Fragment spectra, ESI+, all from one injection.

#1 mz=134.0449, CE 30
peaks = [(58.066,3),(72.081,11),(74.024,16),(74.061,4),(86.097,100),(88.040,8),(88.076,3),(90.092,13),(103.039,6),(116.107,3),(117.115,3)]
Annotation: The ion is C4H8NO4+. Much of the strong signal is not assigned to this ion. The spectrum may be mixed. tR 10.8 min.

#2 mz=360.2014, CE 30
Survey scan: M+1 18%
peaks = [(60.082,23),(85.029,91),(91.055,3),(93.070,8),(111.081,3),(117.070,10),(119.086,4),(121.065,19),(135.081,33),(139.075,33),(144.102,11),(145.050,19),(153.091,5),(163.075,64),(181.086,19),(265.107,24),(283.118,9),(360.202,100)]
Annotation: Tentatively the lipid CAR 10:2;O3 (C17H29NO7, [M+H]+). Confidence 0.80. tR 10.8 min.
Assigned peaks: 60.082 = C3H10N+ | 85.029 = C4H5O2+ | 93.070 = C7H9+ | 117.070 = C9H9+ | 121.065 = C8H9O+ | 135.081 = C9H11O+ | 139.075 = C8H11O2+ | 144.102 = C7H14NO2+ | 145.050 = C6H9O4+ | 153.091 = C9H13O2+ | 163.075 = C10H11O2+ | 181.086 = C10H13O3+ | 265.107 = C14H17O5+ | 283.118 = C14H19O6+ | 360.202 = C17H30NO7+ (precursor)

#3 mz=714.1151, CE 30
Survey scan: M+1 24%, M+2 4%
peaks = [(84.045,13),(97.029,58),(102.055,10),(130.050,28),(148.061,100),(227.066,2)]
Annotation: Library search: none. No formula scored well. Low-mass fragments fit 130.050 C5H8NO3+, 102.055 C4H8NO2+, 97.029 C5H5O2+, 84.045 C4H6NO+. tR 10.8 min.

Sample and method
Source: Mus musculus
MS platform: Thermo Q Exactive HF-X Orbitrap
Sample metadata: material: Liver; genotype: hepatic Pptc7 knockout; method: HILIC positive mode; extract: acetonitrile/methanol/water 4/4/2; treatment: fasting 18 h
Dataset: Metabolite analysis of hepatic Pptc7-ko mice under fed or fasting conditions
